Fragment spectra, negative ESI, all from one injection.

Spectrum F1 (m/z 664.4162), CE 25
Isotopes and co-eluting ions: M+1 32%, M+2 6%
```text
- 125.0953 | 50 "C8H13O-"
- 168.0408 | 4
- 187.0954 | 3
- 201.1114 | 100 "C10H17O4-"
- 224.0637 | 2
- 255.2310 | 69 "C16H31O2-"
- 383.3746 | 2
- 480.3052 | 7 "C23H47NO7P-"
- 605.3450 | 8
- 664.4163 | 33 "C33H63NO10P- precursor"
```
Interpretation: Ion C33H63NO10P-, likely [M-H]- of C33H64NO10P; structure open. Confidence 0.99. tR 8.1 min.

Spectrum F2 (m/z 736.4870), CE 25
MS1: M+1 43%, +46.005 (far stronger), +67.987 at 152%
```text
- 111.0572 | 7
- 277.2146 | 70 "C18H29O2-"
- 279.2309 | 100 "C18H31O2-"
- 281.2474 | 8 "C18H33O2-"
- 303.2303 | 9 "C20H31O2-"
- 333.9992 | 7
- 399.7746 | 6
- 447.4313 | 6
- 736.4863 | 19 "C41H71NO8P- precursor"
```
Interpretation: A weak lead: PE 36:5, C41H72NO8P, [M-H]-. Confidence 0.52. tR 8.1 min.

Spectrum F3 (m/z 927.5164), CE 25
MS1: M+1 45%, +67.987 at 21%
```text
- 152.9933 | 2
- 241.0093 | 13
- 279.2314 | 10 "C18H31O2-"
- 281.2471 | 14 "C18H33O2-"
- 417.2381 | 10
- 579.2900 | 7 "C27H48O11P-"
- 681.7164 | 2
- 826.6969 | 2
- 859.5291 | 100 "C45H80O13P-"
- 927.5121 | 2 "C46H81NaO15P- precursor"
```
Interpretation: A weak lead: PI 36:3, C45H81O13P, [M-H+HCOONa]-. Another ion of the same compound would help confirm this. Confidence 0.64. tR 8.1 min.

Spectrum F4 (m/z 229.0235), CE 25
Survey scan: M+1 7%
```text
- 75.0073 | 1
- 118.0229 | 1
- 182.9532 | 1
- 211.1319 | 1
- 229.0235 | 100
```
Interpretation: Reads as inorganic or metal-containing ion. A better scan would help confirm this. Confidence 0.78. tR 8.1 min.

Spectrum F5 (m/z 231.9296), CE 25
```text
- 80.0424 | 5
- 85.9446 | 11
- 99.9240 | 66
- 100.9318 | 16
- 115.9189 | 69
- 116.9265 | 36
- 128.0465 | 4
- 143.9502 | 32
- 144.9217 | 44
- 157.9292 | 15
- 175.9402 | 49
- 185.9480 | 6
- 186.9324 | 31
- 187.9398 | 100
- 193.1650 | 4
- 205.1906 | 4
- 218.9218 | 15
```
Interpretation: Reads as inorganic or metal-containing ion. Confidence 0.80. tR 8.1 min.

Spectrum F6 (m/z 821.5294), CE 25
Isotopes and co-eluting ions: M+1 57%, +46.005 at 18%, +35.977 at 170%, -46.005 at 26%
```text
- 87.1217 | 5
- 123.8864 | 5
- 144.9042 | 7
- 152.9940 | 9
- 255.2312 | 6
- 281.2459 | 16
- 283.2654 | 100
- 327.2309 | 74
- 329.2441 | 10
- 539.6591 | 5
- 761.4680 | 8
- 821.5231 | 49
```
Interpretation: The ion is C46H78O10P-. A better scan would help confirm this. tR 8.2 min.

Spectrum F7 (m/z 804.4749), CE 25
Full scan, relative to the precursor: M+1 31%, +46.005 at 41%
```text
- 82.8889 | 3
- 140.0102 | 3
- 168.0402 | 3
- 253.2152 | 40 "C16H29O2-"
- 255.2295 | 5
- 259.2412 | 4
- 279.2315 | 6 "C18H31O2-"
- 280.2356 | 9
- 281.2381 | 5
- 292.7234 | 3
- 303.2308 | 100 "C20H31O2-"
- 450.2603 | 8
- 518.2422 | 3
- 534.0922 | 3
- 624.1120 | 3
- 736.4891 | 41
- 744.5313 | 4
- 804.4717 | 13 "C42H72NNaO10P- precursor"
```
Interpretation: Probably PE 36:5, C41H72NO8P, as [M-H+HCOONa]-. Another ion of the same compound would help confirm this. Confidence 0.85. tR 8.2 min.

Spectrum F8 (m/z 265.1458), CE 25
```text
- 96.9584 | 6 "HO4S-"
- 214.9860 | 2
- 265.1460 | 100 "C12H25O4S- precursor"
```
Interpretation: [M-H]- of C12H26O4S; probably Dodecyl sulfate, CCCCCCCCCCCCOS(=O)(=O)O or a near isomer. A better scan would help confirm this. Confidence 0.73. tR 8.2 min.
Chance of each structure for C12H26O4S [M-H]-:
  Dodecyl sulfate, CCCCCCCCCCCCOS(=O)(=O)O (0.73)
  none of these (0.27)

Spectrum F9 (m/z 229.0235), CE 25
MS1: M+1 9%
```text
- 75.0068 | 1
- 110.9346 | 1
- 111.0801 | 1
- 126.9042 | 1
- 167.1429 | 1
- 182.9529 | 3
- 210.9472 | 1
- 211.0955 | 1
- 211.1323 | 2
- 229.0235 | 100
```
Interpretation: Reads as inorganic or metal-containing ion. Confidence 0.80. tR 8.3 min.

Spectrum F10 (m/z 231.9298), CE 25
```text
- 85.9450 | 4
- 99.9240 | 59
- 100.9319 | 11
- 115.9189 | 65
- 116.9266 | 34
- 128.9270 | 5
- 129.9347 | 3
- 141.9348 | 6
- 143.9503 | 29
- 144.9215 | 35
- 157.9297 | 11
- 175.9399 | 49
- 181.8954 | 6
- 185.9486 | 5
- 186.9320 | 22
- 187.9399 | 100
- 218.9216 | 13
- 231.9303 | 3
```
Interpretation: Reads as inorganic or metal-containing ion. Confidence 0.80. tR 8.3 min.

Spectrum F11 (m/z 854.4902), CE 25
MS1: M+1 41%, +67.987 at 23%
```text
- 125.0957 | 29 "C8H13O-"
- 126.0984 | 10
- 171.1008 | 57 "C9H15O3-"
- 172.1043 | 17
- 201.1109 | 17 "C10H17O4-"
- 255.2315 | 41 "C16H31O2-"
- 256.2323 | 16
- 279.2312 | 41 "C18H31O2-"
- 281.2406 | 13
- 303.2296 | 100
- 304.2313 | 17
- 327.2305 | 45 "C22H31O2-"
- 786.5063 | 48
```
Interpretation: Ion formula probably C46H74NNaO10P-. Another ion of the same compound would help confirm this. Confidence 0.71. tR 8.3 min.

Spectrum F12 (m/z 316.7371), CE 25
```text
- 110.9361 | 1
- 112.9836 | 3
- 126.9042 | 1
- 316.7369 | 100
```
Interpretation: Reads as inorganic or metal-containing ion. A better scan would help confirm this. Confidence 0.78. tR 8.3 min.

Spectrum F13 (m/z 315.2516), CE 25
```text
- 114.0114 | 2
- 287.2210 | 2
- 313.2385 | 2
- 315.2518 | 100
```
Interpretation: Ion formula probably C18H35O4-. tR 8.3 min.

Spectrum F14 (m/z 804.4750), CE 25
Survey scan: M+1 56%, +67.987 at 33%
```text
- 140.0099 | 5
- 152.9943 | 5
- 205.1959 | 5
- 253.2157 | 39 "C16H29O2-"
- 259.2414 | 6 "C19H31-"
- 279.2289 | 4 "C16H32NaO2-"
- 280.2343 | 4
- 281.2415 | 3
- 303.2308 | 100 "C20H31O2-"
- 327.2310 | 4
- 391.2219 | 5
- 450.2596 | 9
- 518.2360 | 3
- 714.0532 | 5
- 736.4875 | 44 "C41H71NO8P-"
- 743.5251 | 4
- 744.5296 | 4
- 804.4725 | 10 "C42H72NNaO10P- precursor"
```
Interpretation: Probably PE 36:5, C41H72NO8P, as [M-H+HCOONa]-. Another ion of the same compound would help confirm this. Confidence 0.90. tR 8.3 min.

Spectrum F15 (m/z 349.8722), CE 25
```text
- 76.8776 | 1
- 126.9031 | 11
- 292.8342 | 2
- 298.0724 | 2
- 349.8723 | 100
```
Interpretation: Reads as inorganic or metal-containing ion. Confidence 0.65. tR 8.3 min.

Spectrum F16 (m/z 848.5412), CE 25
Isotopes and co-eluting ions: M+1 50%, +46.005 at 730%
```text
- 144.8980 | 10
- 210.2518 | 14
- 255.2314 | 58 "C16H31O2-"
- 327.2292 | 12
- 475.9352 | 9
- 480.3052 | 100 "C23H47NO7P-"
- 788.5278 | 14
```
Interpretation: A weak lead: PC 38:7, C46H78NO8P, [M+HCOO]-. A better scan would help confirm this. Confidence 0.56. tR 8.3 min.

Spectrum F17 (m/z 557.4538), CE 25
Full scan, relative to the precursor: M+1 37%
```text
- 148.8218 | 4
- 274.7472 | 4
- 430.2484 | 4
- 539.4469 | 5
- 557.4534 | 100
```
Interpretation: Ion formula probably C36H61O4-. tR 8.3 min.

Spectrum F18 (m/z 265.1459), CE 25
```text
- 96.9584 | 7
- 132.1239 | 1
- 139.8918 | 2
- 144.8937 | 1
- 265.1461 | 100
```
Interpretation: The ion is C12H25O4S-. A better scan would help confirm this. tR 8.4 min.

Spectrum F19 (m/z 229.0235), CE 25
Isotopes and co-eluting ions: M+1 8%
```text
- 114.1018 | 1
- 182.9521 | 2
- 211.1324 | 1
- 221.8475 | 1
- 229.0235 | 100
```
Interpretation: Reads as inorganic or metal-containing ion. A better scan would help confirm this. Confidence 0.78. tR 8.4 min.

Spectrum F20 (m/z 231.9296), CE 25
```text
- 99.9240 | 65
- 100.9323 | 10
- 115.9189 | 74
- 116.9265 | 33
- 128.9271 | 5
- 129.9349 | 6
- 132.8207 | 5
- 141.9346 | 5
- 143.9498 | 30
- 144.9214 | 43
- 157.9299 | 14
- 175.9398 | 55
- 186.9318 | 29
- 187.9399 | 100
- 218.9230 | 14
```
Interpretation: Reads as inorganic or metal-containing ion. Confidence 0.80. tR 8.4 min.

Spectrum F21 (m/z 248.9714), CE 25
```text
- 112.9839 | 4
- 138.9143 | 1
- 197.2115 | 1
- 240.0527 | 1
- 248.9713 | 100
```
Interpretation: Reads as inorganic or metal-containing ion. Confidence 0.65. tR 8.4 min.

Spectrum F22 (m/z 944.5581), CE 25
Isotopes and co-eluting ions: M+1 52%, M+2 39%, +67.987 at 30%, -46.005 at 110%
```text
- 83.0933 | 7
- 112.9838 | 100 "C2H2NaO4-"
- 144.8953 | 7
- 197.2245 | 9
- 274.7632 | 7
- 343.1667 | 8 "C24H23O2-"
- 466.9852 | 8
- 611.0143 | 9
- 876.4852 | 13
```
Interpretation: Ion formula probably C50H84NNaO12P-. Another ion of the same compound would help confirm this. Confidence 0.50. tR 8.5 min.

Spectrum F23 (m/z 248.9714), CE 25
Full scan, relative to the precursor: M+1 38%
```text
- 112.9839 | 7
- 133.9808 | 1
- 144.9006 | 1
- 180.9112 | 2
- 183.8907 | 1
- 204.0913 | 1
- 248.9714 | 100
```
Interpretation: Reads as inorganic or metal-containing ion. Confidence 0.65. tR 8.5 min.

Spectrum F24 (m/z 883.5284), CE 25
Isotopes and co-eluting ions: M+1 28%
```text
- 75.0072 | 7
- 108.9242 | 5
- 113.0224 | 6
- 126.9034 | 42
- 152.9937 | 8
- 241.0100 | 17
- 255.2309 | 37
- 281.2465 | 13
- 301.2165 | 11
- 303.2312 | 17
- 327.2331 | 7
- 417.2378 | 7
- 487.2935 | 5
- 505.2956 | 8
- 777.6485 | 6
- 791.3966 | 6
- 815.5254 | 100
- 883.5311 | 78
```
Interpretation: The ion is C47H80O13P-. A better scan would help confirm this. tR 8.6 min.

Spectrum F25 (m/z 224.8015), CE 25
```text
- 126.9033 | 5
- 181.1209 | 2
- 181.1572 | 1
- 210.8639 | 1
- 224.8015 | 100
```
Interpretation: Reads as inorganic or metal-containing ion. A better scan would help confirm this. Confidence 0.78. tR 8.6 min.

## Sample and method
MS platform: Thermo Q Exactive Plus Orbitrap
Run details: run type: pooled QC; method: negative mode, reversed phase C18; chromatography: Reversed phase; ACQUITY UPLC CSH C18 (100 x 2.1mm,1.7um); material: Liver
Data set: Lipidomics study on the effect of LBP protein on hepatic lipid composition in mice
